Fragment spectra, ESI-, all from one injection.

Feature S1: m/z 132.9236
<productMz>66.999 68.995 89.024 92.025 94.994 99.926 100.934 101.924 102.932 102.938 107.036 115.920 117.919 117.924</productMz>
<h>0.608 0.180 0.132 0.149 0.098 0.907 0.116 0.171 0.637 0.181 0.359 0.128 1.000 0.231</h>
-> Reads as inorganic or metal-containing ion. Confidence 0.80. Observed at 10.7 min. Collision energy 35.

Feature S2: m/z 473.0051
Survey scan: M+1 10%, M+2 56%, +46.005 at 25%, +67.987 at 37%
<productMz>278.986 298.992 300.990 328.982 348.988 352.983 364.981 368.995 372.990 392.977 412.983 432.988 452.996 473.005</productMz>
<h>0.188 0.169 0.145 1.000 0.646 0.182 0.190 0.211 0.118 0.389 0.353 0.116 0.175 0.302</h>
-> Reads as metal adduct ion. Confidence 0.57. Observed at 10.7 min. Collision energy 35.

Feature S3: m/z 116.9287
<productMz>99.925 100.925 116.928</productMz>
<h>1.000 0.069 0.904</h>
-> Reads as inorganic or metal-containing ion. A better scan would help confirm this. Confidence 0.78. Observed at 10.8 min. Collision energy 35.

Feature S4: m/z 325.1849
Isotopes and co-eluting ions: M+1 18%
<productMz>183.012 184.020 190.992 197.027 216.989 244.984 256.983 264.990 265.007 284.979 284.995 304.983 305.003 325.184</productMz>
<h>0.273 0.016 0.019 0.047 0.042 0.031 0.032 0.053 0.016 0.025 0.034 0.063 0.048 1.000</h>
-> C18H29O3S-; most likely C18H30O3S as [M-H]-. No structure assigned. A better scan would help confirm this. Confidence 0.92. Observed at 10.8 min. Collision energy 35.
Possible structures for C18H30O3S [M-H]- (probability): Dodecylbenzenesulfonic acid, CCCCCCCCCCCCc1ccc(S(=O)(=O)O)cc1, p=30% | 4-dodecan-3-ylbenzenesulfonic acid, CCCCCCCCCC(CC)c1ccc(S(=O)(=O)O)cc1, p=8% | 2-dodecylbenzenesulfonic acid, CCCCCCCCCCCCc1ccccc1S(=O)(=O)O, p=7% | not listed, p=55%
Fragment ions: 325.184: C18H29O3S- precursor | 197.027: C9H9O3S- | 183.012: C8H7O3S-

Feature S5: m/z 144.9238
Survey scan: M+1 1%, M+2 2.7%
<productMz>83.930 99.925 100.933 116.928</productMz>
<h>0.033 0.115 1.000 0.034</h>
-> Reads as inorganic or metal-containing ion. Confidence 0.80. Observed at 10.8 min. Collision energy 35.

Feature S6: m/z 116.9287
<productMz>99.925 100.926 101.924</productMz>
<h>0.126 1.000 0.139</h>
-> Reads as inorganic or metal-containing ion. Confidence 0.80. Observed at 10.8 min. Collision energy 35.

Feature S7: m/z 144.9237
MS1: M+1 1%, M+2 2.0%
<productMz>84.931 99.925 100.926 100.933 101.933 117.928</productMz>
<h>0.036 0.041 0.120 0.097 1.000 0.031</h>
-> Reads as inorganic or metal-containing ion. Confidence 0.80. Observed at 10.8 min. Collision energy 35.

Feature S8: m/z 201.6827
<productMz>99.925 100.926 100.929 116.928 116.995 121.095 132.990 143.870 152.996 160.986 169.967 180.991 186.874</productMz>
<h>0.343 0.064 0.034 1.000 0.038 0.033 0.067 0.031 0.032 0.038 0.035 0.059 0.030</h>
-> Reads as inorganic or metal-containing ion. Confidence 0.80. The spectrum may be mixed. Observed at 10.8 min. Collision energy 35.

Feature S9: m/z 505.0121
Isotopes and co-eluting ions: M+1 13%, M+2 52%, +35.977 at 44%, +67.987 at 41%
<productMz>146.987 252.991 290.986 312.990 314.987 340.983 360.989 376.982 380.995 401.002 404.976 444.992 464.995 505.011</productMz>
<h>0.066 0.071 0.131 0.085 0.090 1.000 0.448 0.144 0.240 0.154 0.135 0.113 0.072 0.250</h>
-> Reads as inorganic or metal-containing ion. Confidence 0.80. Observed at 10.8 min. Collision energy 35.

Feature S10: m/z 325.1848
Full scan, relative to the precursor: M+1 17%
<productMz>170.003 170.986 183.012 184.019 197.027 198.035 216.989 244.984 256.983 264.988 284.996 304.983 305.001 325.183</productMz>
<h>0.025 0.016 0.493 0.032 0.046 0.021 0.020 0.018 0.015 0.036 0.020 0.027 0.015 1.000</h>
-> Tentatively 4-dodecan-6-ylbenzenesulfonic acid, CCCCCCC(CCCCC)c1ccc(S(=O)(=O)O)cc1 or a related isomer (C18H30O3S, [M-H]-). Likely class: Benzene and substituted derivatives. A better scan would help confirm this. Confidence 0.51. Observed at 10.8 min. Collision energy 35.
Possible structures for C18H30O3S [M-H]- (probability): 4-dodecan-3-ylbenzenesulfonic acid, CCCCCCCCCC(CC)c1ccc(S(=O)(=O)O)cc1, p=30% | 4-dodecan-2-ylbenzenesulfonic acid, CCCCCCCCCCC(C)c1ccc(S(=O)(=O)O)cc1, p=8% | 4-dodecan-6-ylbenzenesulfonic acid, CCCCCCC(CCCCC)c1ccc(S(=O)(=O)O)cc1, p=3% | 4-(4,6,8-trimethylnonan-3-yl)benzenesulfonic acid, CCC(c1ccc(S(=O)(=O)O)cc1)C(C)CC(C)CC(C)C, p=3% | not listed, p=56%
Fragment ions: 325.183: C18H29O3S- precursor | 197.027: C9H9O3S- | 183.012: C8H7O3S-

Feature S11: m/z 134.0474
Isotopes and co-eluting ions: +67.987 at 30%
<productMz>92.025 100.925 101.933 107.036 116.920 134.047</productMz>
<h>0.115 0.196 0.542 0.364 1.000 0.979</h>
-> The ion is C5H4N5-. Some main peaks are unassigned, so the spectrum may be mixed. Observed at 10.8 min. Collision energy 35.

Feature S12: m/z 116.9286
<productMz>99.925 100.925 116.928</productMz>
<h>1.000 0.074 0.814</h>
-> Reads as inorganic or metal-containing ion. A better scan would help confirm this. Confidence 0.78. Observed at 10.8 min. Collision energy 35.

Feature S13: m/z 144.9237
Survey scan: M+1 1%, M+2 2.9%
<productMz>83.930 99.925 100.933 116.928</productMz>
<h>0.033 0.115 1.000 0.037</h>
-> Reads as inorganic or metal-containing ion. Confidence 0.80. Observed at 10.8 min. Collision energy 35.

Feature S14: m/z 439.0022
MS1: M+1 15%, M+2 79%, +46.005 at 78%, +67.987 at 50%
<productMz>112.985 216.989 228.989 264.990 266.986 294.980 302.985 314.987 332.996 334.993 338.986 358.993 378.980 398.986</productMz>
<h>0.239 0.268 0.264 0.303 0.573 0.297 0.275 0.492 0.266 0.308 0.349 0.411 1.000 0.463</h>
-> Reads as inorganic or metal-containing ion. Confidence 0.65. Observed at 10.8 min. Collision energy 35.

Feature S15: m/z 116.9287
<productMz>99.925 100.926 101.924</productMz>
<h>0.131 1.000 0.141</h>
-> Reads as inorganic or metal-containing ion. Confidence 0.80. Observed at 10.8 min. Collision energy 35.

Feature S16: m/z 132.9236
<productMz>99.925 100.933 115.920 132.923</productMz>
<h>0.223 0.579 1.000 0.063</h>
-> Reads as inorganic or metal-containing ion. Confidence 0.80. Observed at 10.8 min. Collision energy 35.

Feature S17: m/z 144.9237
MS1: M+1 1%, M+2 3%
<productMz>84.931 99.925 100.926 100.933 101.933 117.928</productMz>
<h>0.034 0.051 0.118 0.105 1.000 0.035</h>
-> Reads as inorganic or metal-containing ion. Confidence 0.80. Observed at 10.8 min. Collision energy 35.

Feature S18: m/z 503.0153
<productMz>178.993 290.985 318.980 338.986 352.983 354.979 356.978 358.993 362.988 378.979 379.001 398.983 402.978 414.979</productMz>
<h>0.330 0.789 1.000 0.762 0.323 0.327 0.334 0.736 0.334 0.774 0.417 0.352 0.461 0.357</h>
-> Reads as inorganic or metal-containing ion. Confidence 0.65. The spectrum may be mixed. Observed at 10.9 min. Collision energy 35.

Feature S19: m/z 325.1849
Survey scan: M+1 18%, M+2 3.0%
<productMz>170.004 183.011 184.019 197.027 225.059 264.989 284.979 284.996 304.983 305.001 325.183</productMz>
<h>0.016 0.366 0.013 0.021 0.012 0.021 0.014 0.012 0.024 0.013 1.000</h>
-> Tentatively 4-dodecan-6-ylbenzenesulfonic acid, CCCCCCC(CCCCC)c1ccc(S(=O)(=O)O)cc1 or a related isomer (C18H30O3S, [M-H]-). Likely class: Benzene and substituted derivatives. A better scan would help confirm this. Confidence 0.51. Observed at 10.9 min. Collision energy 35.
Possible structures for C18H30O3S [M-H]- (probability): 4-dodecan-3-ylbenzenesulfonic acid, CCCCCCCCCC(CC)c1ccc(S(=O)(=O)O)cc1, p=30% | 4-dodecan-2-ylbenzenesulfonic acid, CCCCCCCCCCC(C)c1ccc(S(=O)(=O)O)cc1, p=8% | 4-dodecan-6-ylbenzenesulfonic acid, CCCCCCC(CCCCC)c1ccc(S(=O)(=O)O)cc1, p=3% | 4-(4,6,8-trimethylnonan-3-yl)benzenesulfonic acid, CCC(c1ccc(S(=O)(=O)O)cc1)C(C)CC(C)CC(C)C, p=3% | not listed, p=56%
Fragment ions: 325.183: C18H29O3S- precursor | 197.027: C9H9O3S- | 183.011: C8H7O3S-

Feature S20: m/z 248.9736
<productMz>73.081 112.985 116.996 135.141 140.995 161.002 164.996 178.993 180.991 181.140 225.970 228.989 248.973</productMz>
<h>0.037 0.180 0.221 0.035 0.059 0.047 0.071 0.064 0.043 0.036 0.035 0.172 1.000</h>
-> Reads as iron adduct ion (FeC3H13O7S-). A better scan would help confirm this. Confidence 0.69. Observed at 10.9 min. Collision energy 35.

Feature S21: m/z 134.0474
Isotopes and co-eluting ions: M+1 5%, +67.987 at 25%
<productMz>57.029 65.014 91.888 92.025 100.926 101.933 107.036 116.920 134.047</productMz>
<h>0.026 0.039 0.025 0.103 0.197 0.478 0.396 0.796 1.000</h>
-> The ion is C5H4N5-. Observed at 10.9 min. Collision energy 35.

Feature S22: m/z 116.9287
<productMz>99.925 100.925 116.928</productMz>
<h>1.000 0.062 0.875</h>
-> Reads as inorganic or metal-containing ion. A better scan would help confirm this. Confidence 0.78. Observed at 10.9 min. Collision energy 35.

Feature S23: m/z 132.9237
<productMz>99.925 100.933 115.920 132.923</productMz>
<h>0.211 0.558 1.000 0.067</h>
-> Reads as inorganic or metal-containing ion. Confidence 0.80. Observed at 10.9 min. Collision energy 35.

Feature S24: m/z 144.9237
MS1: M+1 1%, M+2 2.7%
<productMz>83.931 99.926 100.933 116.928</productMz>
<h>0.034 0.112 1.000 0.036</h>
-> Reads as inorganic or metal-containing ion. Confidence 0.80. Observed at 10.9 min. Collision energy 35.

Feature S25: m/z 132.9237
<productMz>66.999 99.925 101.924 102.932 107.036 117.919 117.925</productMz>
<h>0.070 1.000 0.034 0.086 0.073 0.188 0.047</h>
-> Reads as inorganic or metal-containing ion. Confidence 0.80. Observed at 10.9 min. Collision energy 35.

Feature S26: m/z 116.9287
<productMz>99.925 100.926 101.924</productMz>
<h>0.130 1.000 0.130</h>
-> Reads as inorganic or metal-containing ion. Confidence 0.80. Observed at 10.9 min. Collision energy 35.

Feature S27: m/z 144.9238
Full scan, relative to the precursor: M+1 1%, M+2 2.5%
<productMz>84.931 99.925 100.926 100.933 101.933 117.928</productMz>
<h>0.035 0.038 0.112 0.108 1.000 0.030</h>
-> Reads as inorganic or metal-containing ion. Confidence 0.80. Observed at 10.9 min. Collision energy 35.

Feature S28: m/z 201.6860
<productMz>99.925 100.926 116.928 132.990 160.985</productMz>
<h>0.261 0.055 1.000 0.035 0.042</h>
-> Reads as inorganic or metal-containing ion. Confidence 0.80. The spectrum may be mixed. Observed at 10.9 min. Collision energy 35.

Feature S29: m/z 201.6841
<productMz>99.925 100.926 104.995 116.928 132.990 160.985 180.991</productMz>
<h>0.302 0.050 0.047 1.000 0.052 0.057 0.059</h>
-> Reads as inorganic or metal-containing ion. Confidence 0.80. The spectrum may be mixed. Observed at 10.9 min. Collision energy 35.

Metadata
Organism or sample type: Homo sapiens
MS platform: Thermo Orbitrap Fusion Lumos Tribrid
Preparation in this study: Untargeted LC-MS on Orbitrap Fusion Lumos, HILIC and reversed-phase columns, each in positive and negative ionisation modes.
Run details: material: pre-infusion CD19 CAR-T cells; method: reversed-phase negative mode; clinical group: leukemia; sample source: CAR-T cells; outcome: Short term responders
Title: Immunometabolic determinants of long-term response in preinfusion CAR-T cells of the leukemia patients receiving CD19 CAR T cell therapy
